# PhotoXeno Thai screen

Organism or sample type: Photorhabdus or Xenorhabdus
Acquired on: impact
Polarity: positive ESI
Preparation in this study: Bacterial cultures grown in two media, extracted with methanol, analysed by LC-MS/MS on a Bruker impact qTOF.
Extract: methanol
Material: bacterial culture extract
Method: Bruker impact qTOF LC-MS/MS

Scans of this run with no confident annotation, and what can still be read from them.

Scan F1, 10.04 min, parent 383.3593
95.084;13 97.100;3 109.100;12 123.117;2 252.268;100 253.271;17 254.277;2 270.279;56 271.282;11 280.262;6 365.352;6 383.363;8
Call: Candidate ion formulas, none certain: C23H47N2O2+ 0.89. Top candidate: [M+H]+ of C23H46N2O2. Under C23H47N2O2+: assigned ions: 365.352 C23H45N2O+, 280.262 C18H34NO+, 270.279 C17H36NO+, 252.268 C17H34N+, 109.100 C8H13+, 95.084 C7H11+.

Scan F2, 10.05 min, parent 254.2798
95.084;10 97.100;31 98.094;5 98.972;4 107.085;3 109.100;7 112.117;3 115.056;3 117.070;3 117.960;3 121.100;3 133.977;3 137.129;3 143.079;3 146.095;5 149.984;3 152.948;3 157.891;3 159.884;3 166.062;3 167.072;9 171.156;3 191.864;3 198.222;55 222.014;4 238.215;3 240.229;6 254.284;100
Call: Low-mass fragments fit 97.100 C7H13+. Candidate ion formulas, none certain: C17H36N+ 0.25.

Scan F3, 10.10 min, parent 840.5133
99.080;9(C6H11O+) 102.066;51(C3H8N3O+) 113.058;9 115.075;7(C6H11O2+) 117.091;36(C6H13O2+) 124.080;51 131.070;14(C6H11O3+) 133.086;100 134.088;10 144.077;24(C5H10N3O2+) 146.093;37 155.098;20 157.122;6(C9H17O2+) 166.090;28 168.107;17 175.096;9 175.132;9(C9H19O3+) 177.111;62 188.103;14 190.122;6(C12H16NO+) 199.127;6 210.115;15 221.139;15 254.141;7(C14H16N5+) 272.298;7 574.394;57 575.394;16 643.380;6
Call: Likely formula C44H69N7O9 ([M+H]+, ion C44H70N7O9+). This scan alone may not settle the call.
Ranked candidates for C44H69N7O9 [M+H]+: Xentrivalpeptide G, CCCCCC(=O)NC(C(=O)NC1C(=O)NC(Cc2ccccc2)C(=O)N2CCCC2C(=O)NC(C(C)C)C(=O)NC(C(C)C)C(=O)NC(C(C)C)C(=O)OC1C)C(C)C, p=21%; CC(C)C(NC(=O)CC(C)(C)C)C(=O)NC1C(=O)NC(Cc2ccccc2)C(=O)N2CCCC2C(=O)NC(C(C)C)C(=O)NC(C(C)C)C(=O)NC(C(C)C)C(=O)OC1C, p=9%; other, p=70%

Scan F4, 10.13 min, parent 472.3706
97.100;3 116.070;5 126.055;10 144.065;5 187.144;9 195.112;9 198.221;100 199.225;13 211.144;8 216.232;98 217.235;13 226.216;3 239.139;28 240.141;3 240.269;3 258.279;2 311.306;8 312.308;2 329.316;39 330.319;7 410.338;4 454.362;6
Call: Candidate ion formulas, none certain: C25H50N3O5+ 0.53. Top candidate: [M+H]+ of C25H49N3O5. Under C25H50N3O5+: fragments: 454.362 C25H48N3O4+, 311.306 C19H39N2O+, 216.232 C13H30NO+, 211.144 C11H19N2O2+, 198.221 C13H28N+, 195.112 C10H15N2O2+, 187.144 C9H19N2O2+, 144.065 C6H10NO3+, 126.055 C6H8NO2+, 116.070 C5H10NO2+.

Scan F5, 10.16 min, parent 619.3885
99.079;8(C6H11O+) 102.066;58 117.090;20(C6H13O2+) 120.080;6 124.080;57 131.070;6(C6H11O3+) 133.085;100(C6H13O3+) 134.089;5 144.076;12 146.093;38 155.098;20 166.090;10 168.107;17 175.132;5(C9H19O3+) 177.112;50(C8H17O4+) 188.103;9 190.120;11 199.125;14 221.139;19(C10H21O5+) 233.168;6 261.161;11(C20H21+) 265.164;6(C12H25O6+) 267.170;6(C19H23O+) 360.229;6 374.244;7 384.249;7 392.201;6 505.284;8(C21H45O13+)
Call: Best ion formula, uncertain: C28H59O14+.

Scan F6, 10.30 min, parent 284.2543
95.084;77(C7H11+) 96.088;6 97.100;7(C7H13+) 109.100;33(C8H13+) 110.104;3 111.116;2 123.116;10(C9H15+) 128.143;2 137.132;3 224.237;100(C15H30N+ (loss of C2H4O2)) 225.240;15 266.248;7(C17H32NO+ (loss of H2O))
Call: Best ion formula, uncertain: C17H34NO2+. This scan alone may not settle the call.

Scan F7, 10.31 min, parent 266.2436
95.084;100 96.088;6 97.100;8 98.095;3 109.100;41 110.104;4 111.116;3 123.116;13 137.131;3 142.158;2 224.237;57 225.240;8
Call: Low-mass fragments fit 97.100 C7H13+. Candidate ion formulas, none certain: C17H32NO+ 0.27.

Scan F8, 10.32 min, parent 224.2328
95.084;100(C7H11+) 96.087;8 97.099;5(C7H13+) 97.990;3 98.095;8(C6H12N+) 109.100;54(C8H13+) 110.103;4 112.112;4 123.115;4(C9H15+) 128.142;3 142.159;5(C9H20N+ (loss of C6H10)) 156.173;3 182.191;2 191.082;2 192.090;3
Call: Best ion formula, uncertain: C15H30N+.

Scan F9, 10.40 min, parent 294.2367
95.085;78(C7H11+) 96.081;23(C6H10N+) 97.065;18(C6H9O+) 97.098;32 107.085;52(C8H11+) 109.099;47 111.116;17(C8H15+) 115.962;12 121.100;100 122.102;13 123.080;11(C8H11O+) 123.118;18 126.990;14 135.118;39(C10H15+) 136.118;16 136.932;14 143.118;13 167.068;16 183.090;12 204.090;17 220.084;13 236.239;63 238.279;15 254.247;32(C16H32NO+ (loss of HNaO)) 280.299;87 288.724;18 292.202;13 294.239;57(C16H33NNaO2+ (precursor))
Call: Best ion formula, uncertain: C16H33NNaO2+. Another ion of the same compound would help confirm this.

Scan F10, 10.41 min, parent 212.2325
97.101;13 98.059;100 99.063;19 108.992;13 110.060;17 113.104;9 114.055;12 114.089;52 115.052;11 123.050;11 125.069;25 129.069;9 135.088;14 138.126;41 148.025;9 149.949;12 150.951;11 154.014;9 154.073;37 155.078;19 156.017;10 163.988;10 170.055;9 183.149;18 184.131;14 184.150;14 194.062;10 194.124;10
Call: Unknown.

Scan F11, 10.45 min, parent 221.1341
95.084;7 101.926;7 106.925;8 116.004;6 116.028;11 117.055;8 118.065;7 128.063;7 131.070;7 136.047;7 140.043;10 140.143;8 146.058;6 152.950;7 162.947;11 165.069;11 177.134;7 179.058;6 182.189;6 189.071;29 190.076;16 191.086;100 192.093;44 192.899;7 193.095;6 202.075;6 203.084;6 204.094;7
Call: No annotation.

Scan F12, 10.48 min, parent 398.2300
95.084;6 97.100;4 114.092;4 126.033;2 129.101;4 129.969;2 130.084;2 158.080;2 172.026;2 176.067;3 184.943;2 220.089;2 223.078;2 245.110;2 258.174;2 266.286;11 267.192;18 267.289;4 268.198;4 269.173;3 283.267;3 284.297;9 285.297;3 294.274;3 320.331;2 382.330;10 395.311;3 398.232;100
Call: Best ion formula, uncertain: C19H37NNaO4S+. This scan alone may not settle the call.

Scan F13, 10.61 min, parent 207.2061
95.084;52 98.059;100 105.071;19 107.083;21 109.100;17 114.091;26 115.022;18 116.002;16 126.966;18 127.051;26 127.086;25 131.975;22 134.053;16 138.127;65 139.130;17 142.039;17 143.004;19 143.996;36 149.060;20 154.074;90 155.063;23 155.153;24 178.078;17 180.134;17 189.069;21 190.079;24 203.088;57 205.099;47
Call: No annotation.

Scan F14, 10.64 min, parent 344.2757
95.084;16(C7H11+) 97.063;8(C6H9O+) 97.101;20(C7H13+) 100.075;41(C5H10NO+) 118.086;100(C5H12NO2+) 120.081;9(C8H10N+) 121.099;9(C9H13+) 129.103;6 135.114;8 139.084;21 150.949;8 173.085;8 191.180;7 202.108;7(C9H16NO4+) 220.088;16 238.255;7 249.122;10 249.144;7 256.094;7 267.882;7 275.137;7 319.680;7 324.326;90 325.330;27 326.335;9 328.692;8 329.707;9 338.176;9
Call: Best ion formula, uncertain: C19H38NO4+.

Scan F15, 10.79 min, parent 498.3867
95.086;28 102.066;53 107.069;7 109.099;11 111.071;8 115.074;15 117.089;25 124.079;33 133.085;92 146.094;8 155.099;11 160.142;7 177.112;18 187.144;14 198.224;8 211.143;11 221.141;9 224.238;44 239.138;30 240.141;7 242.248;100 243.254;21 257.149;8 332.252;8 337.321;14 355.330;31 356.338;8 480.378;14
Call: Neutral losses: H2O to 480.378. Candidate ion formulas, none certain: C27H52N3O5+ 0.55. Top candidate: [M+H]+ of C27H51N3O5. Under C27H52N3O5+: fragments: 480.378 C27H50N3O4+, 337.321 C21H41N2O+, 332.252 C16H34N3O4+, 242.248 C15H32NO+, 239.138 C12H19N2O3+, 224.238 C15H30N+, 211.143 C11H19N2O2+, 187.144 C9H19N2O2+, 160.142 C7H18N3O+, 146.094 C10H12N+, 115.074 C6H11O2+, 109.099 C8H13+, 107.069 C4H11O3+, 102.066 C3H8N3O+, 95.086 C7H11+.

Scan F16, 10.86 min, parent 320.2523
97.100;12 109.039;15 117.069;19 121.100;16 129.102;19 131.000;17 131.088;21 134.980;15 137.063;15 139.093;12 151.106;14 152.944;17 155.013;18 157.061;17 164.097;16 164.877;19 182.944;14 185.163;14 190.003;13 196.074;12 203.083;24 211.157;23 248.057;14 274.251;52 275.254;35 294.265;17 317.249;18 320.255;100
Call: Best ion formula, uncertain: C20H34NO2+. This scan alone may not settle the call. Much of the strong signal is not assigned to this ion.

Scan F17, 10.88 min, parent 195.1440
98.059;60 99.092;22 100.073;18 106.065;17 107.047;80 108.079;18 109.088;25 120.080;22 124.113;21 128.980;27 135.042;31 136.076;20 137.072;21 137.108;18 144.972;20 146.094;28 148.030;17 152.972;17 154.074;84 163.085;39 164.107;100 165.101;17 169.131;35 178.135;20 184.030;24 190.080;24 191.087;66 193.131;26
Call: Unassigned.

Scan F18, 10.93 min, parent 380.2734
95.084;2 97.074;1 97.102;1 108.076;1(C5H11NNa+) 112.074;1 130.084;1 135.117;1(C10H15+) 154.085;2 165.163;1(C12H21+) 166.051;1 170.047;1 196.098;1 201.065;1 202.038;1 208.056;1 240.065;1 258.179;1 266.203;1 267.193;19 267.220;1 268.197;4 275.058;1 276.140;1 282.279;2(C18H36NO+ (loss of C2H3NaO3)) 335.272;1 355.234;1 362.268;1(C20H37NNaO3+ (loss of H2O)) 380.277;100(C20H39NNaO4+ (precursor))
Call: Likely formula C20H39NO4 ([M+Na]+, ion C20H39NNaO4+). Another ion of the same compound would help confirm this.

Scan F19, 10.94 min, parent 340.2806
95.083;14(C7H11+) 97.062;8 97.100;9(C7H13+) 101.094;4 105.035;4 106.050;4(C3H8NO3+) 107.084;7(C8H11+) 109.101;13(C8H13+) 111.078;6(C7H11O+) 121.101;27(C9H13+) 123.116;5(C9H15+) 125.133;7(C9H17+) 129.102;7 132.101;100(C6H14NO2+) 133.105;16 135.118;14(C10H15+) 137.023;4 147.990;4 149.132;5(C11H17+) 187.224;5 190.870;4 191.082;8 191.181;8 209.101;7 219.085;8 235.113;8 242.243;4 340.282;12(C20H38NO3+ (precursor))
Call: A weak lead: FA 14:1 amide of leucine, C20H37NO3, [M+H]+.
